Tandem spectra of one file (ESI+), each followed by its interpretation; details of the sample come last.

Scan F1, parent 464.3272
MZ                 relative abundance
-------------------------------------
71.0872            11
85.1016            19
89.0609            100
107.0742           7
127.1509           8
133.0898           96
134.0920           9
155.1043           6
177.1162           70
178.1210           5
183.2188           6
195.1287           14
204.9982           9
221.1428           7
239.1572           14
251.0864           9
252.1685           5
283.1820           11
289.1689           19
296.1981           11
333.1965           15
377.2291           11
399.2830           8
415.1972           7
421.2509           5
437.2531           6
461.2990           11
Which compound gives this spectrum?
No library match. No formula scored well. By mass alone: 89.0609 C4H9O2+, 85.1016 C6H13+, 71.0872 C5H11+. Commonly read as 89.0609 (polyethylene glycol unit), though other structures fit. RT = 440 s

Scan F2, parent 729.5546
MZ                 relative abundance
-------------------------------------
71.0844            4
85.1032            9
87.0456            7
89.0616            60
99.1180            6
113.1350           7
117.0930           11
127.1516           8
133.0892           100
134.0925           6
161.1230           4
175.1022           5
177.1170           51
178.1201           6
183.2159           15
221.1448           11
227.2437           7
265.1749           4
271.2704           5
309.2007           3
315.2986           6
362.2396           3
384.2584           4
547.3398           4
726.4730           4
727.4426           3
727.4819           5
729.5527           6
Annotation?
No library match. No formula scored well. By mass alone: 117.0930 C6H13O2+, 99.1180 C7H15+, 89.0616 C4H9O2+, 87.0456 C4H7O2+, 85.1032 C6H13+. Commonly read as 89.0616 (polyethylene glycol unit), though other structures fit. RT = 443 s

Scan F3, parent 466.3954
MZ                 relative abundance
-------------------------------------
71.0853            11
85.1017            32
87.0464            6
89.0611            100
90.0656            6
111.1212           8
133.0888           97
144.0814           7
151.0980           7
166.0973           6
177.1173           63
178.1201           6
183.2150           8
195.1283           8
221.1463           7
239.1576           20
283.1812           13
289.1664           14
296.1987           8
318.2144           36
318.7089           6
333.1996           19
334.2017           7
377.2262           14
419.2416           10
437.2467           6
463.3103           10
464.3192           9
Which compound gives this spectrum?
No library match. No formula scored well. By mass alone: 89.0611 C4H9O2+, 85.1017 C6H13+, 71.0853 C5H11+. Commonly read as 89.0611 (polyethylene glycol unit), though other structures fit. RT = 445 s

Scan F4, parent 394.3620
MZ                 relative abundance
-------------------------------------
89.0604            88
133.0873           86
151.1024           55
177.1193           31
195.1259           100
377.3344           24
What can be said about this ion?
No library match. No formula scored well. Precursor loses NH3 to 377.3344. By mass alone: 89.0604 C4H9O2+. Commonly read as 89.0604 (polyethylene glycol unit), though other structures fit. RT = 458 s

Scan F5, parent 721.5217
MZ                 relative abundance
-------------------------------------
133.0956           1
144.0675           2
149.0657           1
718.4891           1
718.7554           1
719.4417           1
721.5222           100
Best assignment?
Tentative composition C40H74NaO9+. This ion alone may not settle the call. RT = 468 s

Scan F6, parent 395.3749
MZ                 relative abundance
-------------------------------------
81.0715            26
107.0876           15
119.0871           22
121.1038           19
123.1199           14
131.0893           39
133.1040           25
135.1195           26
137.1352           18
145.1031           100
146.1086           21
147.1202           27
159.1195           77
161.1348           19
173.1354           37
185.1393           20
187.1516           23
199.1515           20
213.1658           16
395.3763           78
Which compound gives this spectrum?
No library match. No formula scored well. By mass alone: 107.0876 C8H11+, 81.0715 C6H9+. RT = 472 s

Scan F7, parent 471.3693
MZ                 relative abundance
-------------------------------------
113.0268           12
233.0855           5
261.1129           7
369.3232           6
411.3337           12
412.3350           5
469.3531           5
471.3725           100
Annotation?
Tentative composition C27H51O6+. A better scan would help confirm this. RT = 481 s

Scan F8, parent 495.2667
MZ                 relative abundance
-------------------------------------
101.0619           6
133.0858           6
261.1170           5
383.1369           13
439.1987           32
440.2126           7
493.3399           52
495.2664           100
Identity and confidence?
The ion is C30H40O4P+. A better scan would help confirm this. RT = 482 s

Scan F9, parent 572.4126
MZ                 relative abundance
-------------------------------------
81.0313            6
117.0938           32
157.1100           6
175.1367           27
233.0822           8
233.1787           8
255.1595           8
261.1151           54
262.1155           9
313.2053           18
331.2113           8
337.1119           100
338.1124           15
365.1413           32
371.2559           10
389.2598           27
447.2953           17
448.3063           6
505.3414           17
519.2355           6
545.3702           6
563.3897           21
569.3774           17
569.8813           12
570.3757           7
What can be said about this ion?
Tentative composition C31H58NO8+. The call may need more than this one scan. Much of the strong signal is not assigned to this ion. RT = 487 s

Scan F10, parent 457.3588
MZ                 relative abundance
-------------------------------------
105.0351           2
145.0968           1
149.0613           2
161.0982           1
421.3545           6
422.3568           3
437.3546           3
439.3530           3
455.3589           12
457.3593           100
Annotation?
Tentative composition C30H47O3+. What was isolated is the M+2 isotope of that ion. RT = 490 s

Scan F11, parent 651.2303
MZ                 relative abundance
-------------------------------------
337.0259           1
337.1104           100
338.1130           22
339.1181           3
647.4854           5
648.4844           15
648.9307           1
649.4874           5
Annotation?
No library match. Ranked ion formulas (unconfirmed): C31H39O15+ (65% of fragment height). RT = 502 s

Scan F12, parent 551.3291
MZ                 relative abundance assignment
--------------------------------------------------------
337.1237           3                  C21H18FO3+
338.1151           3
449.2597           8
451.2806           5
477.2486           11                 C30H34FO4+ loss of C3H10N2
493.2500           3                  C29H34FN2O4+ loss of C4H10
495.2660           7                  C29H36FN2O4+ loss of C4H8
549.3159           9
551.3284           100                C33H44FN2O4+ precursor
Annotation?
Likely formula C33H43FN2O4 ([M+H]+, ion C33H44FN2O4+). A better scan would help confirm this. (p = 0.71). RT = 505 s.
Ranked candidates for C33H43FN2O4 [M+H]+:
  Cc1nc2c(cc(C3CCC(C)(C)CC3)n2C)c(-c2cc(F)c3c(c2C)CCCO3)c1C(OC(C)(C)C)C(=O)O: 0.27
  none of these: 0.73

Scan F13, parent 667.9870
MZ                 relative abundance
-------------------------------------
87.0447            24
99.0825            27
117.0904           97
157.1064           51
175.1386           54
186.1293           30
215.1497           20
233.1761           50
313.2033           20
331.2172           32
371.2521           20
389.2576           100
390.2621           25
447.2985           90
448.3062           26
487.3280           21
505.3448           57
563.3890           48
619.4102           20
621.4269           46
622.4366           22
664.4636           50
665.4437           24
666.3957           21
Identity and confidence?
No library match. No formula scored well. By mass alone: 99.0825 C6H11O+, 87.0447 C4H7O2+. RT = 529 s

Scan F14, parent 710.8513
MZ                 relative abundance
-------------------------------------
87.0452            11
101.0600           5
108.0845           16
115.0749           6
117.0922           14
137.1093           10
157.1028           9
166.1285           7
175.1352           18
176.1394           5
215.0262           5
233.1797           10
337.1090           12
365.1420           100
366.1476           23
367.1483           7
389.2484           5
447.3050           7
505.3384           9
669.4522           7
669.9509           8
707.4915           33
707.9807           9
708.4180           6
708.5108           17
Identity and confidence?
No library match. No formula scored well. By mass alone: 137.1093 C8H13N2+, 87.0452 C4H7O2+. RT = 532 s

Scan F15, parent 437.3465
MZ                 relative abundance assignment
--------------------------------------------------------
135.1184           2                  C10H15+
161.1353           2
187.1440           2
199.1512           2
233.1926           2                  C16H25O+
287.2403           3                  C20H31O+ loss of C10H14O
420.3444           2
437.3464           100                C30H45O2+ precursor
Annotation?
The ion is C30H45O2+. A better scan would help confirm this. (p = 0.91). RT = 533 s

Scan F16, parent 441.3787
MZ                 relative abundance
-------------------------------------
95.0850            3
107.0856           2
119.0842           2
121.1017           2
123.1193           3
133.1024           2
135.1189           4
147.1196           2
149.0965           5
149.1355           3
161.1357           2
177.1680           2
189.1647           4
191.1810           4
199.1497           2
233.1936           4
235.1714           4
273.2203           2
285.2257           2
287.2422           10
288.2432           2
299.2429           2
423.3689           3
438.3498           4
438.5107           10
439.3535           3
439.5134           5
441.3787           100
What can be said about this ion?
Tentative composition C30H49O2+. A better scan would help confirm this. RT = 534 s

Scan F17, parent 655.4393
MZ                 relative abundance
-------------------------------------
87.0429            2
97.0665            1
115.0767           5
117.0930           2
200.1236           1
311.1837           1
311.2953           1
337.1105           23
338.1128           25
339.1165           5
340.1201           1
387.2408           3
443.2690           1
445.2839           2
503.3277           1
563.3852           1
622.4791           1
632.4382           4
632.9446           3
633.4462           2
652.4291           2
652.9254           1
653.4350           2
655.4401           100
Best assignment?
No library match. No formula scored well. By mass alone: 117.0930 C6H13O2+, 87.0429 C4H7O2+. RT = 538 s

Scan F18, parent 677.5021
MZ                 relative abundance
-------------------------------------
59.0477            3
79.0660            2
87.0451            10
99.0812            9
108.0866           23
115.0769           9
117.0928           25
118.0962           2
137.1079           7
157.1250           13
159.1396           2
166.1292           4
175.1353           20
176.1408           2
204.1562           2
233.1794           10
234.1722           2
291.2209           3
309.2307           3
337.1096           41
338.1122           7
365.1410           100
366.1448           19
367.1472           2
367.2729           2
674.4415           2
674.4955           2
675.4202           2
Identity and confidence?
Tentative composition C37H70N2NaO7+. A better scan would help confirm this. RT = 539 s

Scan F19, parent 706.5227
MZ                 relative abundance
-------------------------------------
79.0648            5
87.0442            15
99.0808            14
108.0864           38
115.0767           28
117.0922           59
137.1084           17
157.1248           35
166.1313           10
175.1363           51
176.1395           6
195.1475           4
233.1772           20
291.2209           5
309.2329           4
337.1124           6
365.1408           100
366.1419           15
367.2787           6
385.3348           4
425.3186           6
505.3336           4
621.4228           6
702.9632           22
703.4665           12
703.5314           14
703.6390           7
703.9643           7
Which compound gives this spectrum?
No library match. No formula scored well. By mass alone: 137.1084 C8H13N2+, 87.0442 C4H7O2+. RT = 549 s

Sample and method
Source: Homo sapiens
MS platform: maXis
Preparation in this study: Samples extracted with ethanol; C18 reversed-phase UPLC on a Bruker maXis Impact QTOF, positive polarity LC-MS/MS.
Clinical group: healthy late preterm infant
Material: skin swab
Method: C18 RP-UPLC maXis Impact positive mode
MassIVE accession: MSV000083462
